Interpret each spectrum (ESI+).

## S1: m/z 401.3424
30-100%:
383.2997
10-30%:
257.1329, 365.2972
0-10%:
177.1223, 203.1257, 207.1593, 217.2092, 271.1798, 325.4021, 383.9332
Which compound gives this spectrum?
Ion formula C27H45O2+; adduct and structure open. This scan alone may not settle the call. Some main peaks are unassigned, so the spectrum may be mixed. RT = 11.7 min

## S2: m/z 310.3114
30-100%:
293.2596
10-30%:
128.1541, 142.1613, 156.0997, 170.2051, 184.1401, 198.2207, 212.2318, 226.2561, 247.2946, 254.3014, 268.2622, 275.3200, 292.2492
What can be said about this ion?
Best ion formula, uncertain: C20H40NO+. Some main peaks are unassigned, so the spectrum may be mixed. RT = 11.5 min

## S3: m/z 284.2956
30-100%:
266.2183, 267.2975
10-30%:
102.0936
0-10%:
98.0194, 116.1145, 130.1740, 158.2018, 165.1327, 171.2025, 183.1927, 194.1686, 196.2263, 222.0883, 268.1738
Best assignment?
Best ion formula, uncertain: C18H38NO+. Some main peaks are unassigned, so the spectrum may be mixed. RT = 11.8 min

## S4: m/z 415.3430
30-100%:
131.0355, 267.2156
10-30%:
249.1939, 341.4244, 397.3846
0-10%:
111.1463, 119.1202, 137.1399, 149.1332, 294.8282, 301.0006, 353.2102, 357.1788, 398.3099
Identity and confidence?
Ion formula C24H47O5+; adduct and structure open. This scan alone may not settle the call. Some main peaks are unassigned, so the spectrum may be mixed. RT = 11.3 min

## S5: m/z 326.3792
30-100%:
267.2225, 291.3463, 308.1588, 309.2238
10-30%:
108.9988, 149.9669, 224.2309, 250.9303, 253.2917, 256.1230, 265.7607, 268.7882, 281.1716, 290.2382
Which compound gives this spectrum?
Best ion formula, uncertain: C22H48N+. Some main peaks are unassigned, so the spectrum may be mixed. RT = 11.2 min

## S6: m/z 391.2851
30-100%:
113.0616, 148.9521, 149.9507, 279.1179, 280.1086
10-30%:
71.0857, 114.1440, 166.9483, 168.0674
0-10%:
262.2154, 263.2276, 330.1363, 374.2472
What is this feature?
Ion formula C24H39O4+; adduct and structure open. This scan alone may not settle the call. Some main peaks are unassigned, so the spectrum may be mixed. RT = 11.9 min

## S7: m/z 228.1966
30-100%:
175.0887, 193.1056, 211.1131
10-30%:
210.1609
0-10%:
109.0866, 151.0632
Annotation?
Ion formula C13H26NO2+; adduct and structure open. This scan alone may not settle the call. Some main peaks are unassigned, so the spectrum may be mixed. RT = 10.6 min

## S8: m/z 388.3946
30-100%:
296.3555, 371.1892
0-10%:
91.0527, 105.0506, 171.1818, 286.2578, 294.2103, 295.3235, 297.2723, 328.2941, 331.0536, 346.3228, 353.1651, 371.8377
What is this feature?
Best ion formula, uncertain: C27H50N+. Some main peaks are unassigned, so the spectrum may be mixed. RT = 11.9 min

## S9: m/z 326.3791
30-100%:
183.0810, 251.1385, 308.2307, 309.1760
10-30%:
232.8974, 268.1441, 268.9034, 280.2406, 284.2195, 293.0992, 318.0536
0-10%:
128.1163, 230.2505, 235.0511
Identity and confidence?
Best ion formula, uncertain: C22H48N+. Some main peaks are unassigned, so the spectrum may be mixed. RT = 11.6 min

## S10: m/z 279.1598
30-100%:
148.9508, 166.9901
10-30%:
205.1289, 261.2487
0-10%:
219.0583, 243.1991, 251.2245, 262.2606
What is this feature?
Ion formula C16H23O4+; adduct and structure open. This scan alone may not settle the call. Some main peaks are unassigned, so the spectrum may be mixed. RT = 12.0 min

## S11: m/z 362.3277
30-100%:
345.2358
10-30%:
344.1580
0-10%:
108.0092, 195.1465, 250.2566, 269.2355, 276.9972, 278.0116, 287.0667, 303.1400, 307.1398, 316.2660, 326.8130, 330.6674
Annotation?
Best ion formula, uncertain: C20H44NO4+. This scan alone may not settle the call. Some main peaks are unassigned, so the spectrum may be mixed. RT = 10.6 min

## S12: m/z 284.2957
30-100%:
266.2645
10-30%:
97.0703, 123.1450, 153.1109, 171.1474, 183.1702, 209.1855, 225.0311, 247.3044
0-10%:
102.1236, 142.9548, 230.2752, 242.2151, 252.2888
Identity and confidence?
Best ion formula, uncertain: C18H38NO+. Some main peaks are unassigned, so the spectrum may be mixed. RT = 11.1 min

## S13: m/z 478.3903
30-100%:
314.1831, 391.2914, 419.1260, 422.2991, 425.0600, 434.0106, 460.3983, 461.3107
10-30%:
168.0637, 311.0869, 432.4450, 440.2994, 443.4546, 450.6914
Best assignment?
Best ion formula, uncertain: C29H52NO4+. Some main peaks are unassigned, so the spectrum may be mixed. RT = 12.0 min

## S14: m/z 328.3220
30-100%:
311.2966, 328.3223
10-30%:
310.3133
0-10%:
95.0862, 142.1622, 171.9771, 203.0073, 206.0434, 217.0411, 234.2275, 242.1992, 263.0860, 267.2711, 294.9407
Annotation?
Ion formula C20H42NO2+; adduct and structure open. RT = 11.2 min

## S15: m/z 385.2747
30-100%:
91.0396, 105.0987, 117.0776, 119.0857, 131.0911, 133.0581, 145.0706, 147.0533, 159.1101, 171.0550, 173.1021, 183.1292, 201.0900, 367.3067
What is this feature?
Ion formula C25H37O3+; adduct and structure open. This scan alone may not settle the call. Some main peaks are unassigned, so the spectrum may be mixed. RT = 12.2 min

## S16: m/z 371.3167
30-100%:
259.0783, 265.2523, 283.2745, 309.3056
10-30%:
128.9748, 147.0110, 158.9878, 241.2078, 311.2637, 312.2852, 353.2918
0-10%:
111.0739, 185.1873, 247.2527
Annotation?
Best ion formula, uncertain: C22H43O4+. Some main peaks are unassigned, so the spectrum may be mixed. RT = 11.3 min

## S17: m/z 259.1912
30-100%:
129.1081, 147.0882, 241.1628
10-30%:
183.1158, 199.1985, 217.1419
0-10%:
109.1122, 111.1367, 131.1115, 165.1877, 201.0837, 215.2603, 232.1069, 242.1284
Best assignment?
Best ion formula, uncertain: C14H27O4+. This scan alone may not settle the call. Some main peaks are unassigned, so the spectrum may be mixed. RT = 12.3 min

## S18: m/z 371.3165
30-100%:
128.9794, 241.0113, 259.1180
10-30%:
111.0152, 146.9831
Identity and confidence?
Ion formula C22H43O4+; adduct and structure open. This scan alone may not settle the call. Some main peaks are unassigned, so the spectrum may be mixed. RT = 12.4 min

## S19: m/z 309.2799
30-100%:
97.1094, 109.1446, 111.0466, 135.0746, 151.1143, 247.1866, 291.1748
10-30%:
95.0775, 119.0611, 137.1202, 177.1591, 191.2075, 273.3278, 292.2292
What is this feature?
Best ion formula, uncertain: C20H37O2+. Some main peaks are unassigned, so the spectrum may be mixed. RT = 10.8 min

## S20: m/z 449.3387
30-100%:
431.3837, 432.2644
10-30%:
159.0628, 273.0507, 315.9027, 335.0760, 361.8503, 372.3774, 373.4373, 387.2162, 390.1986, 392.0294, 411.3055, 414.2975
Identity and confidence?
Best ion formula, uncertain: C26H45N2O4+. This scan alone may not settle the call. Some main peaks are unassigned, so the spectrum may be mixed. RT = 11.8 min

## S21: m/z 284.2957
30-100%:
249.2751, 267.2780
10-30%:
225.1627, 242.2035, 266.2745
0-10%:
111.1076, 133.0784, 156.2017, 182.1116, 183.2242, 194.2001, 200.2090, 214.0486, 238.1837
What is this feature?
Best ion formula, uncertain: C18H38NO+. Some main peaks are unassigned, so the spectrum may be mixed. RT = 11.5 min

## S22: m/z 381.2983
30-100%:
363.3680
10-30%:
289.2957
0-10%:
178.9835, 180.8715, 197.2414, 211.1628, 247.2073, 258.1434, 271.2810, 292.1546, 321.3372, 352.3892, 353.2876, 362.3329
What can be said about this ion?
Ion formula C21H42NaO4+; adduct and structure open. This ion alone may not settle the call. Some main peaks are unassigned, so the spectrum may be mixed. RT = 12.1 min

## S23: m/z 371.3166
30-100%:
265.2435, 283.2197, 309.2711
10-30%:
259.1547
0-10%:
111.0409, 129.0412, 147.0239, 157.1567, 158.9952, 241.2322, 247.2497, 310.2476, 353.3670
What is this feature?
Best ion formula, uncertain: C22H43O4+. This scan alone may not settle the call. Some main peaks are unassigned, so the spectrum may be mixed. RT = 10.8 min

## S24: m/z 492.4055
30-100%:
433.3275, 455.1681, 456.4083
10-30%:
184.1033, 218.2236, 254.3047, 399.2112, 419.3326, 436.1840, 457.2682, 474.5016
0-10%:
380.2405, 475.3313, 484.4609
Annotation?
Best ion formula, uncertain: C30H54NO4+. This scan alone may not settle the call. RT = 12.1 min

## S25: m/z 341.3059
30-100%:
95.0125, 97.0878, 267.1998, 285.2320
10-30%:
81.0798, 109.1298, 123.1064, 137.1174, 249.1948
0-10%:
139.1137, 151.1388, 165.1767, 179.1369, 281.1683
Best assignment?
Ion formula C21H41O3+; adduct and structure open. This scan alone may not settle the call. Some main peaks are unassigned, so the spectrum may be mixed. RT = 12.1 min

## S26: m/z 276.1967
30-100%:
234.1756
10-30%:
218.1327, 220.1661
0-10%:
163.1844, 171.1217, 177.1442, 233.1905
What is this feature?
Ion formula C17H26NO2+; adduct and structure open. This scan alone may not settle the call. Some main peaks are unassigned, so the spectrum may be mixed. RT = 11.1 min

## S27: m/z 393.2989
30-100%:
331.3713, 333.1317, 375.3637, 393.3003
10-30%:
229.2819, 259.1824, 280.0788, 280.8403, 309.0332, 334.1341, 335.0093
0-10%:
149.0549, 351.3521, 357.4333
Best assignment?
Best ion formula, uncertain: C22H42NaO4+. This ion alone may not settle the call. Some main peaks are unassigned, so the spectrum may be mixed. RT = 10.9 min

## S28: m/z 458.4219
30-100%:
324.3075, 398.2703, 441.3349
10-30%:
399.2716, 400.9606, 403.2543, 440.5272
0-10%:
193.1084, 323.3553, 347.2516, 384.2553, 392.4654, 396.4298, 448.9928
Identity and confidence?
Best ion formula, uncertain: C27H56NO4+. This scan alone may not settle the call. Some main peaks are unassigned, so the spectrum may be mixed. RT = 12.2 min

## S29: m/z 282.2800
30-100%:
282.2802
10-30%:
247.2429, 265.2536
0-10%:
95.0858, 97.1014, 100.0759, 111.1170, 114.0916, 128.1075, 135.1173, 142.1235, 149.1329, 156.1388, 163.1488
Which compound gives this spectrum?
Tentatively the lipid FA 18:1 amide (C18H35NO, [M+H]+). Confidence 0.61. RT = 11.3 min.
Peak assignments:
- 95.0858 = C7H11+
- 97.1014 = C7H13+
- 100.0759 = C5H10NO+
- 111.1170 = C8H15+
- 114.0916 = C6H12NO+
- 128.1075 = C7H14NO+
- 135.1173 = C10H15+
- 142.1235 = C8H16NO+
- 149.1329 = C11H17+
- 156.1388 = C9H18NO+
- 247.2429 = C18H31+ (loss of H2O + NH3)
- 265.2536 = C18H33O+ (loss of NH3)
- 282.2802 = C18H36NO+ precursor

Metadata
Sample origin: Homo sapiens
Mass spectrometer: LTQ Orbitrap Velos
Preparation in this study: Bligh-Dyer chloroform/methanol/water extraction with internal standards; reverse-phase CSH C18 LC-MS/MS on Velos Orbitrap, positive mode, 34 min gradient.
Strain: HEK293T-ACE2
Treatment: SARS-CoV-2 infection (USA-WA1/2020)
Material: cells
Study: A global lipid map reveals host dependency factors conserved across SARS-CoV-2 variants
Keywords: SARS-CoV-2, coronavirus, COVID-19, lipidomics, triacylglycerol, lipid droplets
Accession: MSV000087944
